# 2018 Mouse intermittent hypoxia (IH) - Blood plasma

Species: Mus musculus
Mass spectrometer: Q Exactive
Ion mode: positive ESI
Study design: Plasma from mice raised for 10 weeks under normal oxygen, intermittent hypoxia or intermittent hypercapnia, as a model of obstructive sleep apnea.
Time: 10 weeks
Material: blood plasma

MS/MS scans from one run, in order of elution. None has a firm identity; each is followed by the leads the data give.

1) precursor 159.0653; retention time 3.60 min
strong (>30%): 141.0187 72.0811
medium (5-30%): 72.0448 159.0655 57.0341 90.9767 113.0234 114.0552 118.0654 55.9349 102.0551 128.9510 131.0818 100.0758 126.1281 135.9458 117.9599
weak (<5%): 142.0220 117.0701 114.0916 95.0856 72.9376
Composition C7H11O4+; not identified further. May be an in-source fragment. Much of the strong signal is not assigned to this ion.

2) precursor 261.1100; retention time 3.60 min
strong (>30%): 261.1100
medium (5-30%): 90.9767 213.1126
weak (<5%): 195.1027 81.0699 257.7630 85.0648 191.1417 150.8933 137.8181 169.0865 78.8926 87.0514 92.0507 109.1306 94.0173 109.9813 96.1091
Best ion formula, uncertain: C13H18NaO4+. This ion alone may not settle the call.

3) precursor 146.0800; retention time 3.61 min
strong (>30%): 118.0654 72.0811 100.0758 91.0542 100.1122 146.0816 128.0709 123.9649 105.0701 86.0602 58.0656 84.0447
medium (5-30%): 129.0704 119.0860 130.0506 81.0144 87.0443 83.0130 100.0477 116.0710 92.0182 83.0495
By mass alone: 130.0506 C5H8NO3+, 128.0709 C6H10NO2+, 116.0710 C5H10NO2+, 100.0758 C5H10NO+, 87.0443 C4H7O2+, 86.0602 C4H8NO+, 84.0447 C4H6NO+, 83.0495 C5H7O+, 72.0811 C4H10N+, 58.0656 C3H8N+.

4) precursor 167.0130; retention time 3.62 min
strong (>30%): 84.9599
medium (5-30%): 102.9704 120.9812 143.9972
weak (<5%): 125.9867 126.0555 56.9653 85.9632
Likely inorganic or metal-containing ion. Estimated probability 0.80.

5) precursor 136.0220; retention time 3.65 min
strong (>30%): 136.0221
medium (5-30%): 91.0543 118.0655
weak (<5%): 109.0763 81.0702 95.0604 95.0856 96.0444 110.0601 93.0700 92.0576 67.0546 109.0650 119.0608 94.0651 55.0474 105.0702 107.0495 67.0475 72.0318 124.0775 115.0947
No annotation.

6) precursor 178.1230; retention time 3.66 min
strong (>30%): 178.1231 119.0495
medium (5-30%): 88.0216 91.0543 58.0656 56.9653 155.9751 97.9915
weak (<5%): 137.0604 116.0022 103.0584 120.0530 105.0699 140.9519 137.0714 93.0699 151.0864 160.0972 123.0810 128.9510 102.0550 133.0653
C11H16NO+; most likely C11H15NO as [M+H]+. No structure assigned. This scan alone may not settle the call. Estimated probability 0.86.
Peaks:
- 58.0656 = C3H8N+
- 91.0543 = C7H7+ (loss of C4H9NO)
- 93.0699 = C7H9+ (loss of C4H7NO)
- 105.0699 = C8H9+ (loss of C3H7NO)
- 119.0495 = C8H7O+ (loss of C3H9N)
- 123.0810 = C8H11O+ (loss of C3H5N)
- 133.0653 = C9H9O+ (loss of C2H7N)
- 178.1231 = precursor

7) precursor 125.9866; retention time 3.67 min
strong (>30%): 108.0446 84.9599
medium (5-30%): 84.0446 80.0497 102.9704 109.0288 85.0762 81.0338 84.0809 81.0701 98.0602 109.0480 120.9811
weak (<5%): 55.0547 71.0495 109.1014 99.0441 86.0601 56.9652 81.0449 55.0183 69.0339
Probably not a sample metabolite as such: calcium adduct ion, CaC3H4NO2+. This scan alone may not settle the call. Estimated probability 0.77.

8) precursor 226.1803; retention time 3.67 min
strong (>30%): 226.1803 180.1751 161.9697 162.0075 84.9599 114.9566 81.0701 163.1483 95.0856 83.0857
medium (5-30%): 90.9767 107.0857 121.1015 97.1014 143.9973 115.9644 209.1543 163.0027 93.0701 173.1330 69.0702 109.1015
Composition C13H24NO2+; not identified further. This scan alone may not settle the call. Estimated probability 0.98.
Ranked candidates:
- 13-amino-13-oxotridecanoic acid, NC(=O)CCCCCCCCCCCC(=O)O as [M+H-H2O]+ (in silico) 0.08
- azacyclotetradecane-2,14-dione, O=C1CCCCCCCCCCCC(=O)N1 as [M+H]+ 0.04
- not listed 0.88
Peaks:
- 69.0702 = C5H9+
- 81.0701 = C6H9+
- 83.0857 = C6H11+
- 93.0701 = C7H9+
- 95.0856 = C7H11+
- 97.1014 = C7H13+
- 107.0857 = C8H11+
- 109.1015 = C8H13+
- 121.1015 = C9H13+
- 163.1483 = C12H19+ (loss of CH5NO2)
- 173.1330 = C13H17+ (loss of 2 H2O + NH3)
- 180.1751 = C12H22N+ (loss of CH2O2)
- 209.1543 = C13H21O2+ (loss of NH3)
- 226.1803 = precursor

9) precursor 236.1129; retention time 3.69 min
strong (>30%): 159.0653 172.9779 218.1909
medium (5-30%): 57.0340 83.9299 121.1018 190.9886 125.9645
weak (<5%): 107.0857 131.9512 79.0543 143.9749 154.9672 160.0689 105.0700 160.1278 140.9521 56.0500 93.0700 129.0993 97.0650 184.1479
[M+NH4]+ of C9H14O6, probably triacetin, CC(=O)OCC(COC(C)=O)OC(C)=O. Likely class: Glycerolipids. Estimated probability 0.81.
Ranked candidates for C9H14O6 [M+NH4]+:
- triacetin, CC(=O)OCC(COC(C)=O)OC(C)=O 0.81
- 1,1-diacetyloxypropan-2-yl acetate, CC(=O)OC(C)C(OC(C)=O)OC(C)=O 0.04
- not listed 0.15
Peaks:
- 57.0340 = C3H5O+
- 79.0543 = C6H7+
- 107.0857 = C8H11+
- 159.0653 = C7H11O4+ (loss of C2H7NO2)

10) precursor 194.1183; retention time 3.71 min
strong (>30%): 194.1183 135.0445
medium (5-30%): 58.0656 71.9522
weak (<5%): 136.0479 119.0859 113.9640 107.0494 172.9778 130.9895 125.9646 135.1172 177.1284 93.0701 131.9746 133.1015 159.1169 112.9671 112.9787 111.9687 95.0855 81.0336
C11H16NO2+; most likely C11H16NO2 as [M]+. No structure assigned. Estimated probability 0.77.
Ranked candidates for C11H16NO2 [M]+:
- (4-carboxyphenyl)methyl-trimethylazanium, C[N+](C)(C)Cc1ccc(C(=O)O)cc1 0.48
- (3-carboxyphenyl)methyl-trimethylazanium, C[N+](C)(C)Cc1cccc(C(=O)O)c1 0.03
- not listed 0.49
Peaks:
- 58.0656 = C3H8N+
- 107.0494 = C7H7O+ (loss of C4H9NO)
- 119.0859 = C9H11+ (loss of C2H5NO2)
- 135.0445 = C8H7O2+ (loss of C3H9N)
- 194.1183 = precursor

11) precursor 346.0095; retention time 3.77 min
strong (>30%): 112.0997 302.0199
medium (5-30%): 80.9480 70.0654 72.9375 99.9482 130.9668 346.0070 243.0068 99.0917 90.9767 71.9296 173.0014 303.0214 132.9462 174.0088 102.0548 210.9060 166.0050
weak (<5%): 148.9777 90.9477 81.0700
Probably not a sample metabolite as such: iron adduct ion, FeC10H14N2O8+. This scan alone may not settle the call. Estimated probability 0.69.

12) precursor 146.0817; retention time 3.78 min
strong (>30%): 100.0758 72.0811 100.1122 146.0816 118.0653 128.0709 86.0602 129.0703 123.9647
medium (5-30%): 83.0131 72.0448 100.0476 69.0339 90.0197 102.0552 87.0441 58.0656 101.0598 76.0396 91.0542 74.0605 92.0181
C6H12NO3+; most likely C6H11NO3 as [M+H]+. No structure assigned. Estimated probability 0.88.
Peaks:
- 58.0656 = C3H8N+ (loss of C3H4O3)
- 69.0339 = C4H5O+ (loss of C2H7NO2)
- 72.0448 = C3H6NO+ (loss of C3H6O2)
- 72.0811 = C4H10N+ (loss of C2H2O3)
- 74.0605 = C3H8NO+ (loss of C3H4O2)
- 76.0396 = C2H6NO2+ (loss of C4H6O)
- 83.0131 = C4H3O2+ (loss of C2H9NO)
- 86.0602 = C4H8NO+ (loss of C2H4O2)
- 87.0441 = C4H7O2+ (loss of C2H5NO)
- 90.0197 = C2H4NO3+ (loss of C4H8)
- 100.0758 = C5H10NO+ (loss of CH2O2)
- 101.0598 = C5H9O2+ (loss of CH3NO)
- 102.0552 = C4H8NO2+ (loss of C2H4O)
- 128.0709 = C6H10NO2+ (loss of H2O)
- 146.0816 = precursor

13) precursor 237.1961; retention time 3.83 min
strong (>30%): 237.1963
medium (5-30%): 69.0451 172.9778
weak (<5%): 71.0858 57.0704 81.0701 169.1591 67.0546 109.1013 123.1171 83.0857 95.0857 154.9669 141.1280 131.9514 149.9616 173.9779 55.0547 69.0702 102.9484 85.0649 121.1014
C14H25N2O+; most likely C14H24N2O as [M+H]+. No structure assigned. Likely class: Azoles. Estimated probability 0.89.
Ranked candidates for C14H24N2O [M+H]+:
- CCCCCCCCC(=O)CCn1ccnc1 (in silico) 0.22
- not listed 0.78
Peaks:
- 55.0547 = C4H7+
- 57.0704 = C4H9+
- 67.0546 = C5H7+
- 69.0451 = C3H5N2+
- 69.0702 = C5H9+
- 71.0858 = C5H11+
- 81.0701 = C6H9+
- 83.0857 = C6H11+
- 85.0649 = C5H9O+
- 95.0857 = C7H11+
- 109.1013 = C8H13+
- 121.1014 = C9H13+
- 123.1171 = C9H15+
- 141.1280 = C9H17O+ (loss of C5H8N2)
- 169.1591 = C11H21O+ (loss of C3H4N2)
- 237.1963 = precursor

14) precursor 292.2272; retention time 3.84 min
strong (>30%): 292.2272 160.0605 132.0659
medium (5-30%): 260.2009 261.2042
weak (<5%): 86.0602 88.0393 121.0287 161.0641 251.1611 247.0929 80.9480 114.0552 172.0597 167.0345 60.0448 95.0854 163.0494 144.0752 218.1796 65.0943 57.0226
Neutral losses: CH4O to 260.2009. By mass alone: 86.0602 C4H8NO+.

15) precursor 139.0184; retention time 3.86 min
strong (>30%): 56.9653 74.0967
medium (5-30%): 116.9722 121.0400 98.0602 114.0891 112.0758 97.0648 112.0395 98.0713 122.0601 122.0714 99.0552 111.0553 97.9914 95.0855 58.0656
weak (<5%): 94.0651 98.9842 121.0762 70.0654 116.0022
Unassigned.
